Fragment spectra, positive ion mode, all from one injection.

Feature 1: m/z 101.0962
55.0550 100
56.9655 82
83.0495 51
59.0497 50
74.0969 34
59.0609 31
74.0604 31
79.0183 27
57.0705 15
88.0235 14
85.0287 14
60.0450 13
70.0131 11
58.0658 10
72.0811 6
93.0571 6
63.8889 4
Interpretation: Ion formula probably C6H13O+. This scan alone may not settle the call. Some main peaks are unassigned, so the spectrum may be mixed. RT = 7.9 min

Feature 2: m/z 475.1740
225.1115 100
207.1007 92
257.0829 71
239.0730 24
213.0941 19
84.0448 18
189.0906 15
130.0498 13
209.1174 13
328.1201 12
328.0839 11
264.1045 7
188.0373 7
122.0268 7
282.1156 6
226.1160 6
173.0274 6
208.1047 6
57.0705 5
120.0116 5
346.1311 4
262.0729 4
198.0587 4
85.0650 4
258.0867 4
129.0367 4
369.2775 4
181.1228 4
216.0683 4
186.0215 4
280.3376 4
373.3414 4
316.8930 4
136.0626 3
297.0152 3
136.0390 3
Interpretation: By mass alone: 130.0498 C5H8NO3+, 84.0448 C4H6NO+. Possible markers: 84.0448 (glutamate or glutamine fragment). Ranked ion formulas (unconfirmed): C20H31N2O9S+ (score 0.09, explains 100%). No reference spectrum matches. RT = 7.9 min

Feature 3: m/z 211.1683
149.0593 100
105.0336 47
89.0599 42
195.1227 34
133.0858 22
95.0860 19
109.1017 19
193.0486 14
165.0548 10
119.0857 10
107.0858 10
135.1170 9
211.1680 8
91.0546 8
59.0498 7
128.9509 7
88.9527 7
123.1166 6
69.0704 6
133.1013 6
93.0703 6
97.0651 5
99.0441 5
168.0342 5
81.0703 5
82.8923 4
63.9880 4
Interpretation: Ion C13H23O2+, likely [M+H]+ of C13H22O2; structure open. Some main peaks are unassigned, so the spectrum may be mixed. RT = 7.9 min

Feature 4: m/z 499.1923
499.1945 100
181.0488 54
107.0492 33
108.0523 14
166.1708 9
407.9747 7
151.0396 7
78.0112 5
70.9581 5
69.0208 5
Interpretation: Ion formula probably C25H32NaO9+. RT = 7.9 min.
Peak formulas, by exact mass: 107.0492: C7H7O+; 151.0396: C8H7O3+; 181.0488: C9H9O4+; 499.1945: precursor
Possible structures for C25H32O9 [M+Na]+ (probability): O=C(CCc1ccc(O)cc1)CC(CCc1ccc(O)cc1)OC1OC(CO)C(O)C(O)C1O (0.24); not listed (0.76)

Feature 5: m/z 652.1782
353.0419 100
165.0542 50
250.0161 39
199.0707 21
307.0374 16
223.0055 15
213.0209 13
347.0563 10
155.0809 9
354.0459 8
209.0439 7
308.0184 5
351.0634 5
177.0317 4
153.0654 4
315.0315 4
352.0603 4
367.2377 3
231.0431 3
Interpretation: Ion formula probably C28H34N3O13S+. RT = 7.9 min.
Peak formulas, by exact mass: 155.0809: C7H11N2O2+; 165.0542: C9H9O3+; 199.0707: C8H11N2O4+; 209.0439: C10H9O5+; 213.0209: C9H9O4S+

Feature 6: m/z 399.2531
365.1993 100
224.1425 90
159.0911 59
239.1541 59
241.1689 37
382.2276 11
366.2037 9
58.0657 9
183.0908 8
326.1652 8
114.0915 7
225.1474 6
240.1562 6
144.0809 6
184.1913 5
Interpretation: Ion C26H31N4+, likely [M+H]+ of C26H30N4; structure open. RT = 7.9 min.
Peak formulas, by exact mass: 58.0657: C3H8N+; 144.0809: C10H10N+; 159.0911: C10H11N2+; 183.0908: C12H11N2+; 224.1425: C16H18N+; 239.1541: C16H19N2+; 241.1689: C16H21N2+; 326.1652: C22H20N3+ (loss of C4H11N); 382.2276: C26H28N3+ (loss of NH3)
Possible structures for C26H30N4 [M+H]+ (probability): Communesin K, CC(C)=CC1c2cccc3c2C24CCN1C1NCCC12c1ccccc1NC4N3C (0.41); c1ccc2c3c([nH]c2c1)C(CCCCC1NCCc2c1[nH]c1ccccc21)NCC3 (0.11); CC1(C)CC23c4ccccc4NC2N2C(c4[nH]c5ccccc5c4CC2(C)C)C3N1 (0.03); not listed (0.45)

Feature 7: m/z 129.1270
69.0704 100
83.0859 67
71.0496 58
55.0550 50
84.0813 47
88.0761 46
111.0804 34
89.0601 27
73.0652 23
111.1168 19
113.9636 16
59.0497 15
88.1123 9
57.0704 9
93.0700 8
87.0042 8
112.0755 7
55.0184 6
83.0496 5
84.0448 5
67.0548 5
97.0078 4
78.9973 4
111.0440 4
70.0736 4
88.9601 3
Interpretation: Mass differences fit H2O to 111.1168, C2H6O to 83.0859, C4H8 to 73.0652. By mass alone: 111.1168 C8H15+, 88.1123 C5H14N+, 84.0813 C5H10N+, 83.0859 C6H11+, 73.0652 C4H9O+, 71.0496 C4H7O+, 69.0704 C5H9+, 59.0497 C3H7O+, 57.0704 C4H9+, 55.0550 C4H7+. Possible markers: 84.0813 (lysine or pipecolate immonium). No formula scored well. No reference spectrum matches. RT = 7.9 min

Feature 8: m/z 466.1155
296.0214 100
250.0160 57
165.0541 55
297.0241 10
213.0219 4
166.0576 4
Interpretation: Ion C21H24NO9S+, likely [M+H]+ of C21H23NO9S; structure open. RT = 7.9 min.
Peak formulas, by exact mass: 165.0541: C9H9O3+; 213.0219: C9H9O4S+; 250.0160: C11H8NO4S+; 296.0214: C12H10NO6S+

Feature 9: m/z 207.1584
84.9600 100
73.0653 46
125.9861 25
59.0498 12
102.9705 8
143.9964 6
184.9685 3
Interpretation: Ion C10H23O4+, likely [M+H]+ of C10H22O4; structure open. Some main peaks are unassigned, so the spectrum may be mixed. RT = 7.9 min

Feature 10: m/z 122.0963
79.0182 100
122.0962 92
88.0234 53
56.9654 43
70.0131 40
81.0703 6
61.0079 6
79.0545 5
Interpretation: Ion formula C8H12N+; adduct and structure open. This scan alone may not settle the call. Some main peaks are unassigned, so the spectrum may be mixed. RT = 8.0 min

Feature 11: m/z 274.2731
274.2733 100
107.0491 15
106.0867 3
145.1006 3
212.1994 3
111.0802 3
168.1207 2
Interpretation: Ion formula C16H36NO2+; adduct and structure open. RT = 8.0 min

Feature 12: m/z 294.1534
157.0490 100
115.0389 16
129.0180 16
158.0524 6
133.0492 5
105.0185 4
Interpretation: [M+NH4]+ of C12H20O7, probably Triethyl citrate, CCOC(=O)CC(O)(CC(=O)OCC)C(=O)OCC. RT = 8.0 min.
Peak formulas, by exact mass: 105.0185: C3H5O4+; 115.0389: C5H7O3+; 129.0180: C5H5O4+; 133.0492: C5H9O4+; 157.0490: C7H9O4+
Possible structures for C12H20O7 [M+NH4]+ (probability): Triethyl citrate, CCOC(=O)CC(O)(CC(=O)OCC)C(=O)OCC (0.88); not listed (0.12)

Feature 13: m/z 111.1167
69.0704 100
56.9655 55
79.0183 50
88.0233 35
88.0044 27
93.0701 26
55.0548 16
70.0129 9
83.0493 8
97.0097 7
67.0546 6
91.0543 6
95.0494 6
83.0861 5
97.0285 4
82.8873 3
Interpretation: Ion formula C8H15+; adduct and structure open. This scan alone may not settle the call. RT = 8.0 min

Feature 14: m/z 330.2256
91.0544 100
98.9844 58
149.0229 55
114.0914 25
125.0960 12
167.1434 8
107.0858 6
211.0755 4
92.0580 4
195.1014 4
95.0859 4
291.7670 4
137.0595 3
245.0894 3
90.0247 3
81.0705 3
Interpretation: Ion formula probably C17H32NO5+. RT = 8.0 min.
Peak formulas, by exact mass: 91.0544: C7H7+; 95.0859: C7H11+; 107.0858: C8H11+; 125.0960: C8H13O+; 149.0229: C8H5O3+; 167.1434: C11H19O+

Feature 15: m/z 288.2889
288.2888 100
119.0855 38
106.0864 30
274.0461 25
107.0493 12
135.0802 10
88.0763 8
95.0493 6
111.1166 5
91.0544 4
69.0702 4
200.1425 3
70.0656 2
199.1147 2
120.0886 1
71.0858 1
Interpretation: Ion formula C17H38NO2+; adduct and structure open. RT = 8.0 min

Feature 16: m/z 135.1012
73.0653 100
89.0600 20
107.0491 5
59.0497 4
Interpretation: [M+H]+ of C6H14O3, probably 2-(2-Ethoxyethoxy)ethanol, CCOCCOCCO. Class: Organooxygen compounds. RT = 8.0 min.
Peak formulas, by exact mass: 73.0653: C4H9O+ (piece *CCOCC); 89.0600: C4H9O2+ (loss of C2H6O)
Possible structures for C6H14O3 [M+H]+ (probability): 2-(2-Ethoxyethoxy)ethanol, CCOCCOCCO (0.80); not listed (0.20)

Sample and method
Listed for the study as a whole: Bacteria, Fungi
MS platform: Q Exactive Plus
Setting: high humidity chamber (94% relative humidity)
Material: building material coupon swab
Dataset: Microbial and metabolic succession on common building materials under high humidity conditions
